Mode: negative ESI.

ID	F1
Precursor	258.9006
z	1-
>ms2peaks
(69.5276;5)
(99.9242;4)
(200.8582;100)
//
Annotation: Reads as inorganic or metal-containing ion. A better scan would help confirm this. Retention 39.0 min. CE 21.5.

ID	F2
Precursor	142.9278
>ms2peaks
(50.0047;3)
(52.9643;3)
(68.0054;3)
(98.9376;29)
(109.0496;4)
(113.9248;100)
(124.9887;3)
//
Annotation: Reads as inorganic or metal-containing ion. A better scan would help confirm this. Retention 39.0 min. CE 21.5.

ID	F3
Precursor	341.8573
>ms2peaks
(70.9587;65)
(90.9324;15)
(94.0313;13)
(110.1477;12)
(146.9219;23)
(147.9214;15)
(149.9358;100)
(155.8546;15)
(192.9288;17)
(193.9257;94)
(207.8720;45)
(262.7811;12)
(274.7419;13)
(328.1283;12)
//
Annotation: Reads as inorganic or metal-containing ion. Retention 39.0 min. CE 21.5.

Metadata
Organism or sample type: Solanum lycopersicum
MS platform: Thermo Q Exactive Plus Orbitrap
Preparation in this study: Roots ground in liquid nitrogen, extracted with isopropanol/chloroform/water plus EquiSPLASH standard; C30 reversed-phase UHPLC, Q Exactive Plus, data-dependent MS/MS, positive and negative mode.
This injection: extract: isopropanol/chloroform/methanol lipid extraction; method: C30 reversed phase, negative mode; strain: Moneymaker; material: roots; treatment: hypoxia (48 h waterlogging)
Data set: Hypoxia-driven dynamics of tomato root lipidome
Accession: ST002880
